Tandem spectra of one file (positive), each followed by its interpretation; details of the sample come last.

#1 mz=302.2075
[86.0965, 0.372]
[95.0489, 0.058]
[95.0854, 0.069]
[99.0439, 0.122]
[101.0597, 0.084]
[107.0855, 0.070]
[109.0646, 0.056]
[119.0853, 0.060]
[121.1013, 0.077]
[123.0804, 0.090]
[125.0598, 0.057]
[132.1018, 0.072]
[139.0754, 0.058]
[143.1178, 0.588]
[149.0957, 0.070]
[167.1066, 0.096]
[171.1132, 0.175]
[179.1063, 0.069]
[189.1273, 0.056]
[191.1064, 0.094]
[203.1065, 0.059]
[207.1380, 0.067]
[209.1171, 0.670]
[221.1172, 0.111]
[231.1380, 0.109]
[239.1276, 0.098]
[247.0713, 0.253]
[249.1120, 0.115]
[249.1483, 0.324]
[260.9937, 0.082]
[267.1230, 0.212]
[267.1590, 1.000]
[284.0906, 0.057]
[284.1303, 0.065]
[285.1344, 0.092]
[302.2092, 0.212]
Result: C14H28N3O4+; most likely C14H27N3O4 as [M+H]+. No structure assigned. RT = 5.2 min

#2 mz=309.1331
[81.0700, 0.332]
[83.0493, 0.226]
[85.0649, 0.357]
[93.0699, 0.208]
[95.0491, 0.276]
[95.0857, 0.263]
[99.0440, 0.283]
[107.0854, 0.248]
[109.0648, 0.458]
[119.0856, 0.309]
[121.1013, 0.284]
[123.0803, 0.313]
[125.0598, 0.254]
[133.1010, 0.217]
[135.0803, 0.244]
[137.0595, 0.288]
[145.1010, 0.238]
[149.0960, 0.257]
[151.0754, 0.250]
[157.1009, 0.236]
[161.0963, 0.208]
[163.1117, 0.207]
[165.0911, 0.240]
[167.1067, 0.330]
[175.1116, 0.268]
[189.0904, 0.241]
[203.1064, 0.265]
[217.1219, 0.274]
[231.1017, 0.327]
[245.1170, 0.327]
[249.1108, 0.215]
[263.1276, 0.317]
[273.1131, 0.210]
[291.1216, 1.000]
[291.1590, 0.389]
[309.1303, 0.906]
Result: Losses from the precursor: H2O to 291.1216, CH2O2 to 263.1276, C2H4O2 to 249.1108, CH2O2 + H2O to 245.1170. Fragments with one fitting formula: 167.1067 C10H15O2+, 165.0911 C10H13O2+, 163.1117 C11H15O+, 157.1009 C12H13+, 151.0754 C9H11O2+, 149.0960 C10H13O+, 145.1010 C11H13+, 125.0598 C7H9O2+, 119.0856 C9H11+, 109.0648 C7H9O+, 107.0854 C8H11+, 99.0440 C5H7O2+, 95.0857 C7H11+, 95.0491 C6H7O+, 93.0699 C7H9+, 85.0649 C5H9O+, 83.0493 C5H7O+, 81.0700 C6H9+. RT = 5.7 min

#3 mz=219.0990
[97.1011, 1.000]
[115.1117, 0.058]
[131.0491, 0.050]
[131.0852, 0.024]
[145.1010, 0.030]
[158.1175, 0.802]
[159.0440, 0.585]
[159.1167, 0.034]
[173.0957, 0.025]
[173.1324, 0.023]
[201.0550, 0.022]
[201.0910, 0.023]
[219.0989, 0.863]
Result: Ion formula C11H16NaO3+; adduct and structure open. This ion alone may not settle the call. RT = 5.4 min

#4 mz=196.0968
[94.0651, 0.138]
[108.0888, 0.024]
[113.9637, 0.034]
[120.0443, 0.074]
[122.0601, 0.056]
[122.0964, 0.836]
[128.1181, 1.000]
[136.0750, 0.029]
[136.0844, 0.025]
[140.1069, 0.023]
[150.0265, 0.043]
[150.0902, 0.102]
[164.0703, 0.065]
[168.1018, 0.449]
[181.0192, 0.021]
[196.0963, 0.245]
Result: C10H14NO3+; most likely C10H13NO3 as [M+H]+. No structure assigned. RT = 5.8 min.
Assigned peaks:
- 196.0963 C10H14NO3+ precursor
- 168.1018 C9H14NO2+ (loss of CO)
- 164.0703 C9H10NO2+ (loss of CH4O)
- 122.0964 C8H12N+ (loss of C2H2O3)
- 122.0601 C7H8NO+ (loss of C3H6O2)
- 120.0443 C7H6NO+ (loss of C3H8O2)
- 94.0651 C6H8N+ (loss of C4H6O3)

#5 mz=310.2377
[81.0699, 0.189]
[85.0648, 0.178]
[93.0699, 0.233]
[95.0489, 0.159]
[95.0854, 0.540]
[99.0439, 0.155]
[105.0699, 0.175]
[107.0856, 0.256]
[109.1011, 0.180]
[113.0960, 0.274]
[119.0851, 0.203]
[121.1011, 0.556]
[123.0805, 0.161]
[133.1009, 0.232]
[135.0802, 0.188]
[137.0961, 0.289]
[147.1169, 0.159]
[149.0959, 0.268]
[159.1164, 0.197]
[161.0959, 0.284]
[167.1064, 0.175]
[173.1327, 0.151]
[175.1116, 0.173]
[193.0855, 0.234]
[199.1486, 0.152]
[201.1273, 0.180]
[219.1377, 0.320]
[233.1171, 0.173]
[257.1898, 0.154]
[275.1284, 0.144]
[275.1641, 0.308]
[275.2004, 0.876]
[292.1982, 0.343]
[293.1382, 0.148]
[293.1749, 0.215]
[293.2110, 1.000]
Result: C18H32NO3+; most likely C18H28O3 as [M+NH4]+. No structure assigned. RT = 8.1 min.
Assigned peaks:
- 293.2110 C18H29O3+ (loss of NH3)
- 275.2004 C18H27O2+ (loss of H2O + NH3)
- 257.1898 C18H25O+ (loss of 2 H2O + NH3)
- 199.1486 C15H19+ (loss of C3H13NO3)
- 167.1064 C10H15O2+ (loss of C8H17NO)
- 161.0959 C11H13O+ (loss of C7H19NO2)
- 159.1164 C12H15+ (loss of C6H17NO3)
- 149.0959 C10H13O+ (loss of C8H19NO2)
- 147.1169 C11H15+ (loss of C7H17NO3)
- 137.0961 C9H13O+ (loss of C9H19NO2)
- 119.0851 C9H11+ (loss of C9H21NO3)
- 113.0960 C7H13O+ (loss of C11H19NO2)
- 109.1011 C8H13+
- 107.0856 C8H11+
- 105.0699 C8H9+
- 99.0439 C5H7O2+
- 95.0854 C7H11+
- 95.0489 C6H7O+
- 93.0699 C7H9+
- 85.0648 C5H9O+
- 81.0699 C6H9+

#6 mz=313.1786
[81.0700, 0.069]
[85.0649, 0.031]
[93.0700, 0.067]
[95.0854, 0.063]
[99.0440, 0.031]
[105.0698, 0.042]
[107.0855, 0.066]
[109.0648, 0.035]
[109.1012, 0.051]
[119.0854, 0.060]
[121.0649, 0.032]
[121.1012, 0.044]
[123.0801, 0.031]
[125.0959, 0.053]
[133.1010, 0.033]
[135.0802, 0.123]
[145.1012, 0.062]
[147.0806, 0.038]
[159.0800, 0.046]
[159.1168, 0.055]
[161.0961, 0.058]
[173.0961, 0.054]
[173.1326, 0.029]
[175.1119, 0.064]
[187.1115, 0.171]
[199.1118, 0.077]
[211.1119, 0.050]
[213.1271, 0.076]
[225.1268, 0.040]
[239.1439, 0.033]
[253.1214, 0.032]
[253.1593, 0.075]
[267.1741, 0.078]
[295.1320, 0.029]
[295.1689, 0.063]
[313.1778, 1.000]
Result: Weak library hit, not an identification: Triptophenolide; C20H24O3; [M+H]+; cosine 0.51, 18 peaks. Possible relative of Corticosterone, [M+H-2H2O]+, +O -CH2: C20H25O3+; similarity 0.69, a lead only. Losses from the precursor: H2O to 295.1689, CH2O2 to 267.1741. Fragments with one fitting formula: 173.1326 C13H17+, 159.1168 C12H15+, 159.0800 C11H11O+, 145.1012 C11H13+, 125.0959 C8H13O+, 121.0649 C8H9O+, 119.0854 C9H11+, 109.1012 C8H13+, 109.0648 C7H9O+, 107.0855 C8H11+, 105.0698 C8H9+, 99.0440 C5H7O2+, 95.0854 C7H11+, 93.0700 C7H9+, 85.0649 C5H9O+, 81.0700 C6H9+. RT = 8.2 min

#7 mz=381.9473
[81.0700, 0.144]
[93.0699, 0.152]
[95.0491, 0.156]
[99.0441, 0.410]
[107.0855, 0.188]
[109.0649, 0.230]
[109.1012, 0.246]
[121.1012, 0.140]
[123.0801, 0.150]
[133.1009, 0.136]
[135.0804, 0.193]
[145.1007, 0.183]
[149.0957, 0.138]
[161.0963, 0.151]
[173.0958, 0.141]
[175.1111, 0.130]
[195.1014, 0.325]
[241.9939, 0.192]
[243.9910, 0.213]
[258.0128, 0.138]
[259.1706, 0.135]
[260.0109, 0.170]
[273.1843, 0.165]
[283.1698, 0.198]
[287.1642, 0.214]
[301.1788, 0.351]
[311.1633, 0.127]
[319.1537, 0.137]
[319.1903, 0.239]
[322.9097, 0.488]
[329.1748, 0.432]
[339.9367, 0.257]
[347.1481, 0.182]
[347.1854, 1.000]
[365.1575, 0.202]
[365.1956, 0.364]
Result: Losses from the precursor: C2H2O to 339.9367. Fragments with one fitting formula: 149.0957 C10H13O+, 145.1007 C11H13+, 109.1012 C8H13+, 109.0649 C7H9O+, 107.0855 C8H11+, 99.0441 C5H7O2+, 95.0491 C6H7O+, 93.0699 C7H9+, 81.0700 C6H9+. RT = 7.6 min

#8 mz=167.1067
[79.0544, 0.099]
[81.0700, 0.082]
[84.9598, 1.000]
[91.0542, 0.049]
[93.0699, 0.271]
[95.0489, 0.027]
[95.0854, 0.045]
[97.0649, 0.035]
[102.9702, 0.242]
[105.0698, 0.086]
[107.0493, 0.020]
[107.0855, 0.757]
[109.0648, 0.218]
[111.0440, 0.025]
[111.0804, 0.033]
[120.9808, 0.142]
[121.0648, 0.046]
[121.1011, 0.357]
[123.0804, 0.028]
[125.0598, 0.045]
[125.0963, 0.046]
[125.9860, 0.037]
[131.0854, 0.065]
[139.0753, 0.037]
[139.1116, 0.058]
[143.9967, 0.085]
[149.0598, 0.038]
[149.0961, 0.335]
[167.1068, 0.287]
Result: Ion formula C10H15O2+; adduct and structure open. RT = 5.6 min.
Assigned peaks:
- 167.1068 C10H15O2+ precursor
- 149.0961 C10H13O+ (loss of H2O)
- 139.1116 C9H15O+ (loss of CO)
- 131.0854 C10H11+ (loss of 2 H2O)
- 125.0963 C8H13O+ (loss of C2H2O)
- 125.0598 C7H9O2+ (loss of C3H6)
- 121.0648 C8H9O+ (loss of C2H6O)
- 109.0648 C7H9O+ (loss of C3H6O)
- 107.0855 C8H11+ (loss of C2H4O2)
- 105.0698 C8H9+ (loss of C2H6O2)
- 95.0854 C7H11+ (loss of C3H4O2)
- 93.0699 C7H9+ (loss of C3H6O2)
- 91.0542 C7H7+ (loss of C3H8O2)
- 81.0700 C6H9+ (loss of C4H6O2)
- 79.0544 C6H7+ (loss of C4H8O2)

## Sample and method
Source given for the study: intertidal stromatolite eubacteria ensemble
Mass spectrometer: Q Exactive
Study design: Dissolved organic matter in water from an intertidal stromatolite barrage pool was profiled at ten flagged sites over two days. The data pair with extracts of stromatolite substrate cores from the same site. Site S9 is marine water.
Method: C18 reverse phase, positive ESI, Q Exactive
Extract: methanol (100%)
Setting: stromatolite barrage pool
Material: pool water (dissolved organic matter)
Site: S8
Dataset: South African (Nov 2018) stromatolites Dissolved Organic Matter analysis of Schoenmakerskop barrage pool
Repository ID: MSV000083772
